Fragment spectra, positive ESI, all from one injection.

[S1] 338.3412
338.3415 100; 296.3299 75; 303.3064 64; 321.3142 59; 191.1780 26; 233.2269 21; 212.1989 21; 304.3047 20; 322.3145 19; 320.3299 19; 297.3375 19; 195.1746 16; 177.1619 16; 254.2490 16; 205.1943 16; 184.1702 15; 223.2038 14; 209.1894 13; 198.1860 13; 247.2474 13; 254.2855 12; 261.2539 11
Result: A weak lead: FA 22:1 amide, C22H43NO, [M+H]+. Retention time: 9.2 min.

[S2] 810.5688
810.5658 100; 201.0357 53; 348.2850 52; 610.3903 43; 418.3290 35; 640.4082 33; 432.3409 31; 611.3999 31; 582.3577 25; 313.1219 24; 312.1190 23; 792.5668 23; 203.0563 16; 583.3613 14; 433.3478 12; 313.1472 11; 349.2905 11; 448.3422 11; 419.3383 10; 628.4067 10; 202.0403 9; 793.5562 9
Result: Ion formula probably C43H81NNaO11+. Another ion of the same compound would help confirm this. Retention time: 9.2 min.

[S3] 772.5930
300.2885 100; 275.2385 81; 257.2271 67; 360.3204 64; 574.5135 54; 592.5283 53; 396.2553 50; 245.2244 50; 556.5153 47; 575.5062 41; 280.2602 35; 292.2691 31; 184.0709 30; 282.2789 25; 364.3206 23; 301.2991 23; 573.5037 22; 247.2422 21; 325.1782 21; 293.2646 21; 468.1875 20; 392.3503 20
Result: Ion formula probably C43H82NO10+. Retention time: 9.2 min.

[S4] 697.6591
360.3228 100 = C22H43NNaO+; 361.3217 38 = C23H41N2O+; 391.1122 20; 560.3827 14; 341.0826 13; 474.3652 12; 475.3628 11; 198.0794 9; 269.0850 7; 462.4039 7; 181.1313 7 = C8H18N2NaO+; 418.1276 7; 373.1196 7; 307.2164 6; 387.2240 6; 333.1070 6; 359.2167 6; 345.0967 6; 362.2010 6; 556.4247 6; 581.2619 6; 484.1284 6
Result: Ion formula probably C44H86N2NaO2+. A better scan would help confirm this. Retention time: 9.3 min.

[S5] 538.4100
236.1283 100 = C13H18NO3+; 190.1222 29 = C12H16NO+; 254.1396 23 = C13H20NO4+; 255.1405 22; 209.1161 19 = C12H17O3+; 191.1253 13; 208.1339 10 = C12H18NO2+; 237.1294 10; 181.1231 8 = C11H17O2+; 223.0658 8; 192.1341 7; 218.1145 7; 181.1475 6; 262.1593 6 = C19H20N+; 208.1012 6; 480.5363 6; 228.9794 5; 266.0665 5; 227.0753 5; 236.0623 5; 349.1661 5; 341.2537 5
Result: Ion formula probably C31H56NO6+. Retention time: 9.3 min.

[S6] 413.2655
301.1410 100 = C16H22NaO4+ loss of C8H16; 413.2635 84 = C24H38NaO4+ (precursor); 189.0160 50 = C8H6NaO4+; 187.1474 19 = C14H19+; 302.1411 16; 395.3669 14; 213.1652 13; 255.2123 10; 199.1481 7 = C15H19+; 185.1311 7; 201.1648 6; 241.1968 6; 214.1692 5; 396.3735 5; 191.0218 5; 325.2911 5; 227.1783 4 = C17H23+ loss of C7H15NaO4; 375.2142 4; 174.1357 4; 397.3785 4; 261.2518 4; 175.1407 4
Result: Likely formula C24H38O4 ([M+Na]+, ion C24H38NaO4+). Class: Benzene and substituted derivatives. Retention time: 9.3 min.
Ranked candidates for C24H38O4 [M+Na]+: Dioctyl Phthalate, CCCCCCCCOC(=O)c1ccccc1C(=O)OCCCCCCCC (18%) | Diisooctyl phthalate, CC(C)CCCCCOC(=O)c1ccccc1C(=O)OCCCCCC(C)C (4%) | CCCCCCC(C)OC(=O)c1ccccc1C(=O)OC(C)CCCCCC (3%) | other (75%)

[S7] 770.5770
290.2449 100; 420.3446 55; 572.5009 48; 308.2580 37 = C19H34NO2+; 300.2898 33 = C18H38NO2+; 590.5156 33 = C37H68NO4+ loss of C6H12O6; 272.2404 32; 282.2777 32 = C18H36NO+; 438.3604 30; 273.2212 26 = C19H29O+; 261.2186 26; 396.3425 19; 255.2117 19 = C19H27+; 402.3307 19; 274.2208 16; 184.0704 16; 342.2989 16 = C20H40NO3+; 245.2249 16; 768.5453 15; 574.4974 15 = C40H64NO+ loss of C3H16O9; 439.3579 14; 195.0005 14
Result: Ion formula probably C43H80NO10+. Class: Sphingolipids. Retention time: 9.3 min.

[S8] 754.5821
274.2527 100 = C19H32N+; 275.2400 77; 257.2264 59 = C19H29+; 557.5095 44 = C41H65+ loss of C2H15NO9; 292.2686 42; 556.5099 38 = C37H66NO2+ loss of C6H14O7; 574.5250 27; 558.5203 24; 751.4579 21; 290.2484 20 = C19H32NO+; 477.0983 18; 245.2257 17 = C18H29+; 380.3147 17 = C23H42NO3+; 300.2917 17; 413.2627 14; 575.5190 13 = C41H67O+ loss of C2H13NO8; 293.2617 13; 259.2368 13; 559.5242 12 = C41H67+ loss of C2H13NO9; 255.2067 12; 752.4590 12; 258.2300 11
Result: Likely formula C43H79NO9 ([M+H]+, ion C43H80NO9+). Class: Sphingolipids. Retention time: 9.4 min.

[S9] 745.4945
685.4779 100 = C36H71NaO8P+ loss of C2H4O2; 745.4952 75 = C38H75NaO10P+ (precursor); 663.4995 44; 686.4880 37; 664.4989 27; 379.2200 13; 491.3470 13; 603.5408 12; 687.4868 10; 184.0705 10; 743.5130 10; 439.2411 10 = C18H41NaO8P+; 492.3651 9; 633.3566 9; 742.4988 9; 221.1209 8; 467.3409 8; 471.1670 8; 446.1399 7; 247.1564 7; 452.3156 7; 231.0973 7
Result: Ion formula probably C38H75NaO10P+. Retention time: 9.4 min.

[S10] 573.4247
573.4209 100 = C32H58N2NaO5+ (precursor); 461.2968 34 = C24H42N2NaO5+ loss of C8H16; 193.1231 16 = C12H17O2+; 195.0653 16 = C10H11O4+; 221.0433 15 = C11H9O5+; 239.0482 13; 331.2331 11; 248.0891 9 = C11H15NNaO4+; 377.2410 9 = C19H34N2NaO4+ loss of C13H24O; 223.0542 8; 177.0893 8 = C9H14NaO2+; 399.2964 7 = C23H40N2NaO2+ loss of C9H18O3; 197.0782 6 = C8H14NaO4+; 462.3008 6; 332.2296 5; 269.1373 5 = C14H21O5+; 349.1876 5; 213.0744 5; 248.1200 5 = C18H16O+•; 460.2689 5; 193.0450 5; 287.1765 4
Result: Ion formula probably C32H58N2NaO5+. Another ion of the same compound would help confirm this. Retention time: 9.4 min.

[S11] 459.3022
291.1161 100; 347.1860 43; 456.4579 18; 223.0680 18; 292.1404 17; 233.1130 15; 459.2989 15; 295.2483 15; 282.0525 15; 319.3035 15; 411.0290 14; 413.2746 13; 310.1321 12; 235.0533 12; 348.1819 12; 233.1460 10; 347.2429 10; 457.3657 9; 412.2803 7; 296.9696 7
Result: Ion formula probably C28H44O3P+. A better scan would help confirm this. Retention time: 9.4 min.

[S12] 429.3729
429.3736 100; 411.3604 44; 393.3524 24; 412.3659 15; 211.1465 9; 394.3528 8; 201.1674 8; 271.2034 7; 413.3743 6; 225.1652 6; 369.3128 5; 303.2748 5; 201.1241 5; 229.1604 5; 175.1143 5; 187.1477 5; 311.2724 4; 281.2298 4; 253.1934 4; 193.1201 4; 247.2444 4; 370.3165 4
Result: The ion is C29H49O2+. A better scan would help confirm this. Retention time: 9.4 min.

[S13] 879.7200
451.3542 100 = C29H48NaO2+; 469.3655 37; 452.3557 32; 470.3687 9; 453.3608 5
Result: Ion formula probably C58H96NaO4+. Class: Steroids and steroid derivatives. Retention time: 9.5 min.

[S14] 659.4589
659.4591 100 = C36H64N2NaO7+ (precursor); 657.4372 36; 599.4398 34 = C34H60N2NaO5+ loss of C2H4O2; 577.4549 12; 547.3349 10 = C28H48N2NaO7+ loss of C8H16; 417.2792 10; 600.4474 9; 548.3449 8; 223.1453 8; 353.2083 7; 463.2783 7; 465.3365 7; 381.2738 6; 333.1409 5 = C15H22N2NaO5+; 578.4600 5; 332.1996 5; 487.3227 5; 445.2623 4; 335.1938 4 = C16H28N2NaO4+; 335.2234 3; 446.2604 3; 294.1451 3
Result: Likely formula C36H64N2O7 ([M+Na]+, ion C36H64N2NaO7+). Class: Carboxylic acids and derivatives. A better scan would help confirm this. Retention time: 9.5 min.

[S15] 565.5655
310.3105 100 = C20H40NO+; 282.2792 96 = C18H36NO+; 311.3125 29; 309.3285 17; 327.3335 16; 283.2830 16; 299.3036 13; 281.2957 13 = C18H37N2+; 328.3382 3; 338.3424 2; 190.1215 2; 279.1405 2; 310.9669 2; 562.4254 2
Result: [M+H]+ of C36H72N2O2; probably N-[2-(hexadecanoylamino)ethyl]octadecanamide, CCCCCCCCCCCCCCCCCC(=O)NCCNC(=O)CCCCCCCCCCCCCCC or a near isomer. Class: Fatty Acyls. A better scan would help confirm this. Retention time: 9.5 min.
Ranked candidates for C36H72N2O2 [M+H]+: N-[2-(hexadecanoylamino)ethyl]octadecanamide, CCCCCCCCCCCCCCCCCC(=O)NCCNC(=O)CCCCCCCCCCCCCCC (74%) | other (26%)

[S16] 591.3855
591.3835 100 = C32H56NaO8+ (precursor); 213.0763 71 = C10H13O5+; 531.3681 41 = C32H51O6+ loss of H5NaO2; 481.2753 41 = C24H42NaO8+ loss of C8H14; 479.2634 37 = C24H40NaO8+ loss of C8H16; 588.5474 32; 285.1399 23; 211.0566 18 = C8H12NaO5+; 419.2403 18 = C22H36NaO6+ loss of C10H20O2; 269.1375 13 = C14H21O5+; 229.0737 12; 482.2836 12; 421.2485 10; 533.3730 10; 215.0777 10; 367.1340 9; 532.3665 9; 309.1397 8; 185.0850 8; 480.2617 8; 589.5262 8; 354.1906 7
Result: Ion formula probably C32H56NaO8+. Retention time: 9.6 min.

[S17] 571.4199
213.0764 100 = C10H13O5+; 195.0647 11 = C10H11O4+; 185.0762 8; 235.0646 8; 317.1689 7; 181.0645 7 = C13H9O+; 229.0630 7; 315.2078 7; 270.1429 6; 307.2172 6; 209.0830 6; 207.0916 6; 182.0482 5; 225.0736 5; 254.0697 5; 263.1199 5; 219.1008 4 = C13H15O3+; 275.2058 4; 532.3212 4; 487.3193 4; 214.0784 4; 401.2901 4 = C22H41O6+ loss of C10H18O2
Result: Ion formula probably C32H59O8+. A better scan would help confirm this. Retention time: 9.6 min.
Ranked candidates for C32H58O8 [M+H]+: tris(2-ethylhexyl) 2-acetyloxypropane-1,2,3-tricarboxylate, CCCCC(CC)COC(=O)CC(CC(=O)OCC(CC)CCCC)(OC(C)=O)C(=O)OCC(CC)CCCC (9%) | CCCCOC(=O)C(CCCC)(CCCC)C(O)(C(=O)OCCCC)C(CCCC)(C(C)=O)C(=O)OCCCC (3%) | other (88%)

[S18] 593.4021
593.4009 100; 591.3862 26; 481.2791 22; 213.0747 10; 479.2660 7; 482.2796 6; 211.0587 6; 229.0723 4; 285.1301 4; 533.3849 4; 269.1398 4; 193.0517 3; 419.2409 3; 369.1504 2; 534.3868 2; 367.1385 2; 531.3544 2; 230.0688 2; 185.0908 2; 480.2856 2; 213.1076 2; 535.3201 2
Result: Ion formula probably C32H58NaO8+. A better scan would help confirm this. Retention time: 9.6 min.

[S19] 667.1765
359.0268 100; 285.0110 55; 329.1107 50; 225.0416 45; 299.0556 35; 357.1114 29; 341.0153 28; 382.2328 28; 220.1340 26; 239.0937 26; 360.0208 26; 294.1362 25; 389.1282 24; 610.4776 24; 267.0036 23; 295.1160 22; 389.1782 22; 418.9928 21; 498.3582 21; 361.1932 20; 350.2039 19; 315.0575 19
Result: Reads as siloxane background ion. A better scan would help confirm this. Retention time: 9.6 min.

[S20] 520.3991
250.1437 100 = C14H20NO3+; 520.3978 46 = C31H54NO5+ (precursor); 296.1494 37 = C15H22NO5+; 278.1376 29 = C15H20NO4+; 251.1478 22; 191.1059 17 = C12H15O2+; 232.1311 12; 408.2714 9; 279.1431 8; 409.2816 8; 281.0592 6; 190.1245 6; 237.1076 6; 252.1514 5; 208.1337 5 = C12H18NO2+; 282.0553 4; 336.2540 4 = C20H34NO3+ loss of C11H20O2; 208.0538 4; 209.1138 4; 173.1019 3; 240.0850 3; 214.1231 3
Result: Ion formula probably C31H54NO5+. A better scan would help confirm this. Retention time: 9.6 min.

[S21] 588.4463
213.0760 100 = C10H13O5+; 195.0645 24 = C10H11O4+; 479.2609 23; 193.0503 9 = C10H9O4+; 531.3705 8; 267.1216 7 = C14H19O5+; 214.0789 7; 211.0624 6; 476.2998 4; 586.4129 4; 235.0609 4 = C12H11O5+; 229.0788 4; 177.0869 4; 419.2338 4; 474.2788 3; 480.2594 3; 185.0813 3; 368.1496 3; 588.4483 3 = C32H62NO8+ (precursor); 261.1816 2; 554.2173 2; 311.1400 2
Result: Ion formula probably C32H62NO8+. Another ion of the same compound would help confirm this. Retention time: 9.6 min.

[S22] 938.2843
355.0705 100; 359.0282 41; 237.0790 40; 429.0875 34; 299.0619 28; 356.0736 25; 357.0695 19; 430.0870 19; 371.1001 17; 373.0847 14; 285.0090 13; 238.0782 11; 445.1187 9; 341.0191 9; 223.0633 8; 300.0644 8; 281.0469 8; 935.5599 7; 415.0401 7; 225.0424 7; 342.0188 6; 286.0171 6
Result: Reads as siloxane background ion. Retention time: 9.6 min.

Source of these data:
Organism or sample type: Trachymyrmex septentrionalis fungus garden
Mass spectrometer: maXis
Extract: dichloromethane/methanol
Method: C18 reversed phase, ESI, maXis Q-TOF
Material: fungus garden
Title: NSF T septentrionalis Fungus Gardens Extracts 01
